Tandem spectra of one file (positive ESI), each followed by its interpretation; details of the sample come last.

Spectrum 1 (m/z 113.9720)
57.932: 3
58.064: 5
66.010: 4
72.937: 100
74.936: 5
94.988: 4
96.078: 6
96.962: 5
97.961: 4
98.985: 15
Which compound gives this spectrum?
Likely inorganic or metal-containing ion. (p = 0.80). Retention time: 0.3 min.

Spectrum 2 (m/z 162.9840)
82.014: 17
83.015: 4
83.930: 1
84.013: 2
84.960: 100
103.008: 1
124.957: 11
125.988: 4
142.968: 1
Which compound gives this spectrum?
Likely inorganic or metal-containing ion. (p = 0.65). Retention time: 0.4 min.

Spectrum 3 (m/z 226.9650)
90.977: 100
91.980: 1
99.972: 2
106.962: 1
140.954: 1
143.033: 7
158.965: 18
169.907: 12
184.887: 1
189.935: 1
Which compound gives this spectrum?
Likely inorganic or metal-containing ion. (p = 0.80). Retention time: 0.4 min.

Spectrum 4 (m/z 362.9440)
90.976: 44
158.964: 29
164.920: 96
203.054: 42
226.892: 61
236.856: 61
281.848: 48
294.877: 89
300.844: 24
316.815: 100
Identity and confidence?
Likely inorganic or metal-containing ion. (p = 0.65). Retention time: 0.4 min.

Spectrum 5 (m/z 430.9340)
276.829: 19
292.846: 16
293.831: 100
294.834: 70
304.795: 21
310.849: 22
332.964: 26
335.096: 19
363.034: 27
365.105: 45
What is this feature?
Likely inorganic or metal-containing ion. (p = 0.65). Retention time: 0.4 min.

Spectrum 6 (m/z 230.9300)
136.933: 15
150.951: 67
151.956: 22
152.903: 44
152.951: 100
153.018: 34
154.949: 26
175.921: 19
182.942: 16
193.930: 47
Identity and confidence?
Likely inorganic or metal-containing ion. (p = 0.80). Retention time: 0.6 min.

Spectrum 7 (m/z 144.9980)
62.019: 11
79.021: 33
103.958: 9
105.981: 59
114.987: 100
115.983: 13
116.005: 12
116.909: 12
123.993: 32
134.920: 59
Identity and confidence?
Likely inorganic or metal-containing ion. (p = 0.80). Retention time: 0.6 min.

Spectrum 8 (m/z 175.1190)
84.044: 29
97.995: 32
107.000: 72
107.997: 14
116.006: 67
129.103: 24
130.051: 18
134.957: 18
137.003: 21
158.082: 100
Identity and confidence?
Tentative composition C6H15N4O2+. The call may need more than this one scan. Some main peaks are unassigned, so the spectrum may be mixed. Retention time: 0.7 min.

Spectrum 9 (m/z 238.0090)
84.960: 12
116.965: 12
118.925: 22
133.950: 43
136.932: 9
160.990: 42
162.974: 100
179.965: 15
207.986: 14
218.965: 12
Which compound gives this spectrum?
Likely inorganic or metal-containing ion. (p = 0.80). Retention time: 0.8 min.

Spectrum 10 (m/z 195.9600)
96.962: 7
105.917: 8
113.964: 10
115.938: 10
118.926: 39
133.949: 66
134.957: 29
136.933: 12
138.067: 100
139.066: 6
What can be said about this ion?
Likely inorganic or metal-containing ion. (p = 0.80). Retention time: 0.8 min.

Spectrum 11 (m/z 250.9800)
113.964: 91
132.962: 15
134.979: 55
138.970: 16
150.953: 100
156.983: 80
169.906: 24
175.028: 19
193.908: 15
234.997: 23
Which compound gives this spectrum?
Likely inorganic or metal-containing ion. (p = 0.80). Retention time: 0.8 min.

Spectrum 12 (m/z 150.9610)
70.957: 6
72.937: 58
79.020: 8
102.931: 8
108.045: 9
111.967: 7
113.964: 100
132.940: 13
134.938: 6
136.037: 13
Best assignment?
Likely inorganic or metal-containing ion. (p = 0.80). Retention time: 0.8 min.

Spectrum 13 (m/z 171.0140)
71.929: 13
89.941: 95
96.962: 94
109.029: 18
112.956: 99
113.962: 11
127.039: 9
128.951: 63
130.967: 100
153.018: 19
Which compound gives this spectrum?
Likely inorganic or metal-containing ion. (p = 0.80). Retention time: 1.0 min.

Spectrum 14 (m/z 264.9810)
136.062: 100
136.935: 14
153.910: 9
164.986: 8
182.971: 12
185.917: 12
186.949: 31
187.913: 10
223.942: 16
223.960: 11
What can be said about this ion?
Likely inorganic or metal-containing ion. (p = 0.65). Retention time: 1.0 min.

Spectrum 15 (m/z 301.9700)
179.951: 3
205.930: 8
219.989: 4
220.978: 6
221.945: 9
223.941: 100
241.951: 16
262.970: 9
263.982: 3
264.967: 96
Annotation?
Likely inorganic or metal-containing ion. (p = 0.80). Retention time: 1.1 min.

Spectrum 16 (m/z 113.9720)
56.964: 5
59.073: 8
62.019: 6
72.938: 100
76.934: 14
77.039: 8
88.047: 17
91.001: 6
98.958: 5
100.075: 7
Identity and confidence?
Likely inorganic or metal-containing ion. This scan alone may not settle the call. (p = 0.78). Retention time: 1.2 min.

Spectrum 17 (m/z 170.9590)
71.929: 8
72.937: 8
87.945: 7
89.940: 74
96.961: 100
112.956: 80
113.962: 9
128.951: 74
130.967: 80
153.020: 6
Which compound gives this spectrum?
Likely inorganic or metal-containing ion. (p = 0.80). Retention time: 1.3 min.

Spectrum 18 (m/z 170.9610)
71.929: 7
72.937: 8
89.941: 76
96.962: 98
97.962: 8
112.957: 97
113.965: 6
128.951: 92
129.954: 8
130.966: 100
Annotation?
Likely inorganic or metal-containing ion. (p = 0.80). Retention time: 1.3 min.

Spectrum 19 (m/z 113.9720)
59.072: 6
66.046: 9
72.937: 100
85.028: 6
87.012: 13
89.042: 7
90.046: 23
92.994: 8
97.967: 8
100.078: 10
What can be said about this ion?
Likely inorganic or metal-containing ion. This scan alone may not settle the call. (p = 0.78). Retention time: 1.7 min.

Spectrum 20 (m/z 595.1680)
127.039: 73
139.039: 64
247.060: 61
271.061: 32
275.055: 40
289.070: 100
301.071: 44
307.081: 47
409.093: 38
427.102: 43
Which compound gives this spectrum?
Neutral losses: C12H20O10 to 271.061. Tentative composition C27H31O15+. This scan alone may not settle the call. (p = 0.51). Retention time: 1.9 min.
Ranked candidates for C27H31O15 [M]+: 0.15 Cyanidin-3-O-rutinoside, CC1OC(OCC2OC(Oc3cc4c(O)cc(O)cc4[o+]c3-c3ccc(O)c(O)c3)C(O)C(O)C2O)C(O)C(O)C1O | 0.85 not listed

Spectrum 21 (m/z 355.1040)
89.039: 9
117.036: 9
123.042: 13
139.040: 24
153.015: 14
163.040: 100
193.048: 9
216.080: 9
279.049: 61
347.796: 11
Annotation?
[M+H]+ of C16H18O9; a weak lead is Chlorogenic Acid, O=C(C=Cc1ccc(O)c(O)c1)OC1CC(O)(C(=O)O)CC(O)C1O or something close to it. (p = 0.69). Retention time: 2.0 min.
Ranked candidates for C16H18O9 [M+H]+: 0.07 Chlorogenic Acid, O=C(C=Cc1ccc(O)c(O)c1)OC1CC(O)(C(=O)O)CC(O)C1O | 0.04 O=COC1(O)CC(O)C(O)C(OC(=O)C=Cc2ccc(O)c(O)c2)C1 | 0.03 Cryptochlorogenic acid, O=C(C=Cc1ccc(O)c(O)c1)OC1C(O)CC(O)(C(=O)O)CC1O | 0.86 not listed

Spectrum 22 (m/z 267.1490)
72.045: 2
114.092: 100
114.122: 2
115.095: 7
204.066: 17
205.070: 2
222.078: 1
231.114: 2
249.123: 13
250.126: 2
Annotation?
Tentative composition C17H19N2O+. (p = 0.50). Retention time: 2.1 min.

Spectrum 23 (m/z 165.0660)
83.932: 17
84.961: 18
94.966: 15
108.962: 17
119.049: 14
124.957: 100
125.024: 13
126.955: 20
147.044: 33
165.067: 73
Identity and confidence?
Likely inorganic or metal-containing ion. This scan alone may not settle the call. (p = 0.78). Retention time: 2.9 min.

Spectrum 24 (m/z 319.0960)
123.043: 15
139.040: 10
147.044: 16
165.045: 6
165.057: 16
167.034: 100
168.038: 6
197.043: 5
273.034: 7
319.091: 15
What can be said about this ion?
Tentative composition C20H15O4+. This scan alone may not settle the call. (p = 0.80). Retention time: 3.6 min.

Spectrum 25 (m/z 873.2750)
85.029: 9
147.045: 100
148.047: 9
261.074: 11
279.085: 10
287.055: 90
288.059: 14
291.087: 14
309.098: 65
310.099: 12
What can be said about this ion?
Tentative composition C42H49O20+. Another ion of the same compound would help confirm this. (p = 0.71). Retention time: 3.9 min.

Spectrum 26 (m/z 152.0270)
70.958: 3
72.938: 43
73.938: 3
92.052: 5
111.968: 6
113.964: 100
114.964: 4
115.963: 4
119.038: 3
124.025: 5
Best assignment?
Likely inorganic or metal-containing ion. (p = 0.80). Retention time: 4.3 min.

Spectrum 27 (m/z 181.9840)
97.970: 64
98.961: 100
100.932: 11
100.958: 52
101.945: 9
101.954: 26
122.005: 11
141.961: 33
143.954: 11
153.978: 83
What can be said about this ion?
Likely inorganic or metal-containing ion. (p = 0.80). Retention time: 5.0 min.

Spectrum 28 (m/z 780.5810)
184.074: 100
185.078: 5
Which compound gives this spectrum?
Tentative composition C43H84NNaO7P+. Another ion of the same compound would help confirm this. (p = 0.69). Retention time: 6.2 min.

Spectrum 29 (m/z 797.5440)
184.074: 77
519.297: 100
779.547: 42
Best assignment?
Tentative composition C43H78N2O9P+. Retention time: 7.0 min.

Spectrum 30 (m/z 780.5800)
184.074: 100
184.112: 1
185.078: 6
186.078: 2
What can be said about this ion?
Tentative composition C43H84NNaO7P+. Another ion of the same compound would help confirm this. (p = 0.60). Retention time: 7.6 min.

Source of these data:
Organism: Camellia sinensis
Study design: Interlaboratory comparison of untargeted mass spectrometry data on green tea samples. Tea samples were each analysed in triplicate to assess sources of variability between labs and instruments.
Sample metadata: material: green tea
Data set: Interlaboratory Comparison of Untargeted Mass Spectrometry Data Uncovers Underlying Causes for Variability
Tags: natural products, green tea, comparison
